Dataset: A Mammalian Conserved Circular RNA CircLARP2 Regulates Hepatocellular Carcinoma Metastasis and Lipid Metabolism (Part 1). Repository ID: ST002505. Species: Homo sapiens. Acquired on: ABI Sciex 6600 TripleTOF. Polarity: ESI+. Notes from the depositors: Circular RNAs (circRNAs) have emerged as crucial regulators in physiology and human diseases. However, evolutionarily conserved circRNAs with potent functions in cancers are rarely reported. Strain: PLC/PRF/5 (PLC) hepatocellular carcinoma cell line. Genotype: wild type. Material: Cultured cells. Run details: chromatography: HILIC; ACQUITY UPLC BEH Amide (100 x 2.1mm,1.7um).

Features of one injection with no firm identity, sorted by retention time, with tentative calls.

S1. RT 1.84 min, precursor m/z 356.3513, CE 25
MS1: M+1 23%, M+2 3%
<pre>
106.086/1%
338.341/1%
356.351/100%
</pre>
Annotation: Fragments: 338.341 C22H44NO+, 106.086 C4H12NO2+. Composition C22H46NO2+; not identified further. (p = 1.00)

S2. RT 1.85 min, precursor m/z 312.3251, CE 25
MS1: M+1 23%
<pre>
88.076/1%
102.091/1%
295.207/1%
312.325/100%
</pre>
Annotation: Best ion formula, uncertain: C20H42NO+. (p = 0.64)

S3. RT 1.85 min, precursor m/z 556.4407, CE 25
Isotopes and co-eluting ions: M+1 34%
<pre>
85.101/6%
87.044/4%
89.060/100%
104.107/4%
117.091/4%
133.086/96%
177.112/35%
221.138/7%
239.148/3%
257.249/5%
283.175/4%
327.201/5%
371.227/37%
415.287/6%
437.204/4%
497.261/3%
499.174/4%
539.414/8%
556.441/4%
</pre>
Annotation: Main product ions: 539.414 C28H59O9+, 221.138 C10H21O5+, 177.112 C8H17O4+, 133.086 C6H13O3+, 89.060 C4H9O2+, 85.101 C6H13+. Likely Octaethylene glycol monododecyl ether, CCCCCCCCCCCCOCCOCCOCCOCCOCCOCCOCCOCCO or a close isomer (C28H58O9, [M+NH4]+). Likely class: Organooxygen compounds. (p = 0.73).
Candidates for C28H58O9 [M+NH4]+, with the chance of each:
- Octaethylene glycol monododecyl ether, CCCCCCCCCCCCOCCOCCOCCOCCOCCOCCOCCOCCO: 0.73
- none of these: 0.27

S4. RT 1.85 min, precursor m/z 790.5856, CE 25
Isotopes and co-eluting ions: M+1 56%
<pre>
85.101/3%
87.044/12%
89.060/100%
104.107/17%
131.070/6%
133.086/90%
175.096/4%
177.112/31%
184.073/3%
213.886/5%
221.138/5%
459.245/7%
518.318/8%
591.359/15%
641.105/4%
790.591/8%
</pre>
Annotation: Likely formula C39H80O14 ([M+NH4]+, ion C39H84NO14+). Likely class: Organooxygen compounds. (p = 0.75).
Candidates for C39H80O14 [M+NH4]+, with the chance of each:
- CCCCCCCCCCCCCOCCOCCOCCOCCOCCOCCOCCOCCOCCOCCOCCOCCOCCO: 0.30
- CCCCCCCCCCCC(C)OCCOCCOCCOCCOCCOCCOCCOCCOCCOCCOCCOCCOCCO (in silico): 0.04
- CC(C)CCCCCCCCCCOCCOCCOCCOCCOCCOCCOCCOCCOCCOCCOCCOCCOCCO: 0.04
- none of these: 0.62

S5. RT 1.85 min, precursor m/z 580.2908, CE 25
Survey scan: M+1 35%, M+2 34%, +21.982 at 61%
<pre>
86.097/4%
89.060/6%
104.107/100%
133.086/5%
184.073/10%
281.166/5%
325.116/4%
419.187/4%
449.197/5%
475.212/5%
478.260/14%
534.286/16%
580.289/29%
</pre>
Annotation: By mass alone: 104.107 C5H14NO+, 89.060 C4H9O2+.

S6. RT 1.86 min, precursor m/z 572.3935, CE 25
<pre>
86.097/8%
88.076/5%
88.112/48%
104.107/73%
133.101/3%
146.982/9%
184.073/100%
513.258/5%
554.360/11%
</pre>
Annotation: Formula candidates: C34H54NO6+ (76% of fragment height). By mass alone: 104.107 C5H14NO+, 88.112 C5H14N+, 86.097 C5H12N+.

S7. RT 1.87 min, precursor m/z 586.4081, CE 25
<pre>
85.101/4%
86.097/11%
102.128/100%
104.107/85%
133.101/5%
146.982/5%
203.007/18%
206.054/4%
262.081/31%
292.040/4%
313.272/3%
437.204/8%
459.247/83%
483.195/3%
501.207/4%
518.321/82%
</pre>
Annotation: By mass alone: 133.101 C10H13+, 104.107 C5H14NO+, 102.128 C6H16N+, 86.097 C5H12N+.

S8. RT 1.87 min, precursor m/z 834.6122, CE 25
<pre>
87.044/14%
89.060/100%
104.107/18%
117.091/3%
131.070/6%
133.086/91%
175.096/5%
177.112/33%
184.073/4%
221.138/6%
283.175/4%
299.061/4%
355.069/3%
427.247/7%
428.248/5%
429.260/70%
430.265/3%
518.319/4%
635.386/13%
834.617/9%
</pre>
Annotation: Tentatively CCCCCCCCCCCCCOCCOCCOCCOCCOCCOCCOCCOCCOCCOCCOCCOCCOCCOCCO or a related isomer (C41H84O15, [M+NH4]+). (p = 0.62).
Candidates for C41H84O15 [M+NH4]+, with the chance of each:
- CCCCCCCCCCCCCOCCOCCOCCOCCOCCOCCOCCOCCOCCOCCOCCOCCOCCOCCO: 0.62
- none of these: 0.38

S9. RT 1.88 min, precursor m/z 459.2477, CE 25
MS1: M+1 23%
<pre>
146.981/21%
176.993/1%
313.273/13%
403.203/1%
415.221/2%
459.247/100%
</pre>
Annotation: Tentatively C=COP(=O)(O)OCC(O)COC(=O)CCCCCCCCCCCCCCC or a related isomer (C21H41O7P, [M+Na]+). Likely class: Glycerophospholipids. (p = 0.51).
Candidates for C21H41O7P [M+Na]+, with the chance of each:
- C=COP(=O)(O)OCC(O)COC(=O)CCCCCCCCCCCCCCC: 0.25
- CCCCCCCCCCCCCCCC(=O)OCC(O)COP1(=O)OCCO1 (in silico): 0.10
- none of these: 0.65

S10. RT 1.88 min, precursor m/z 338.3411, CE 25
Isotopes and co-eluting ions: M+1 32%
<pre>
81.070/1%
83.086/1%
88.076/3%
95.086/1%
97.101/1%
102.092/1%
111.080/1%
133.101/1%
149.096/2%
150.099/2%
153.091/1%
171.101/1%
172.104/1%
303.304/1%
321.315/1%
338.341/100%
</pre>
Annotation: Best ion formula, uncertain: C22H44NO+. (p = 0.74)

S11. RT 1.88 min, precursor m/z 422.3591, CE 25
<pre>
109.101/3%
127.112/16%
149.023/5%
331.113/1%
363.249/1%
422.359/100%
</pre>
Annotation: Best ion formula, uncertain: C24H49NNaO3+. This ion alone may not settle the call. (p = 0.90) The spectrum may be mixed.

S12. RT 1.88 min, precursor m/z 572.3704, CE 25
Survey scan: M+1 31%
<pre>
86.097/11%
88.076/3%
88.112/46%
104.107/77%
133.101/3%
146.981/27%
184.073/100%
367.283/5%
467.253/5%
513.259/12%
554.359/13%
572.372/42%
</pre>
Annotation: Peaks explained: 184.073 C5H15NO4P+, 104.107 C5H14NO+. Likely formula C30H54NO7P ([M+H]+, ion C30H55NO7P+). Likely class: Glycerophospholipids. (p = 0.82)

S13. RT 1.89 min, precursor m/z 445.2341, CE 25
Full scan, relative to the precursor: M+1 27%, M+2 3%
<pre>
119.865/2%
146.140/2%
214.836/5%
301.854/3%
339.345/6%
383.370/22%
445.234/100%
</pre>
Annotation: Composition C24H38KO5+; not identified further. This ion alone may not settle the call.

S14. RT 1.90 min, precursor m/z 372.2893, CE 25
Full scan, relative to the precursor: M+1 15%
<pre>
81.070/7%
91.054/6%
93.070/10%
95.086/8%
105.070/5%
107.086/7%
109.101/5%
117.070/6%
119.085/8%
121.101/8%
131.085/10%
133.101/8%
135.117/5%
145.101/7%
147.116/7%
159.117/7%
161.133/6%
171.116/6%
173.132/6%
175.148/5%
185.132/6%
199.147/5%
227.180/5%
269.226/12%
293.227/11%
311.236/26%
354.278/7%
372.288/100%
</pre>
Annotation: Tentatively the lipid NAE 22:6 (C24H37NO2, [M+H]+). (p = 0.51)

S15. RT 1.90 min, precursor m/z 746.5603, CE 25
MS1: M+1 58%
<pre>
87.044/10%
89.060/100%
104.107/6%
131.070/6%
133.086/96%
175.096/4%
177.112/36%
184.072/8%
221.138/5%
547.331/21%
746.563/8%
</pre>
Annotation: Best ion formula, uncertain: C37H80NO13+. Likely class: Organooxygen compounds. (p = 0.66).
Candidates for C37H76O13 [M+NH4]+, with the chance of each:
- CCCCCCCCCCCCCOCCOCCOCCOCCOCCOCCOCCOCCOCCOCCOCCOCCO: 0.16
- CCCCCCCCCCCC(C)OCCOCCOCCOCCOCCOCCOCCOCCOCCOCCOCCOCCO (in silico): 0.06
- none of these: 0.78

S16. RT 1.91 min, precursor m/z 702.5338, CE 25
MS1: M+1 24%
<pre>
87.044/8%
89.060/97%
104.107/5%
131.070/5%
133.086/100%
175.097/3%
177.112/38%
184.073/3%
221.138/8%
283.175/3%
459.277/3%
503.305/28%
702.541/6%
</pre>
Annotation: Best ion formula, uncertain: C35H76NO12+. (p = 0.58).
Candidates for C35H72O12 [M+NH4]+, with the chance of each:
- CCCCCCCCCCCCCOCCOCCOCCOCCOCCOCCOCCOCCOCCOCCOCCO: 0.41
- none of these: 0.59

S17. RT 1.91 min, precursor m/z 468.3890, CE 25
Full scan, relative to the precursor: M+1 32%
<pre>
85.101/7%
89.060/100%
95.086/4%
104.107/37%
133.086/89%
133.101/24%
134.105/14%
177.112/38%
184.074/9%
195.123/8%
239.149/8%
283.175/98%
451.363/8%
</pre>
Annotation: Best ion formula, uncertain: C24H54NO7+. Likely class: Organooxygen compounds. (p = 0.90)

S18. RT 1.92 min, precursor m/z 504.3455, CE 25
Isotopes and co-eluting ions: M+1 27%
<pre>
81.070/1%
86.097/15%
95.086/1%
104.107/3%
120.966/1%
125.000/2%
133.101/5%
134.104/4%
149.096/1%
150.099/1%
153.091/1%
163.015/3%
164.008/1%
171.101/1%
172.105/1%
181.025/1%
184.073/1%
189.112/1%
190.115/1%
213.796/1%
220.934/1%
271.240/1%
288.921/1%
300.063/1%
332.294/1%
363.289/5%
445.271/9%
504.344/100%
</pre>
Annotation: Likely the lipid LPC 18:1 (C26H52NO7P, [M+H-H2O]+). (p = 0.73)

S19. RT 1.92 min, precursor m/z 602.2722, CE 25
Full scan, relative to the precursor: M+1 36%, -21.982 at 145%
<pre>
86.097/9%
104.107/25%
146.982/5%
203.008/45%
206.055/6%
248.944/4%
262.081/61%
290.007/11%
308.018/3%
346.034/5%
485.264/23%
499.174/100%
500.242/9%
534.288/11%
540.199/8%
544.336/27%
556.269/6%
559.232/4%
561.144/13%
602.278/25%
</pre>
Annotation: By mass alone: 104.107 C5H14NO+, 86.097 C5H12N+.
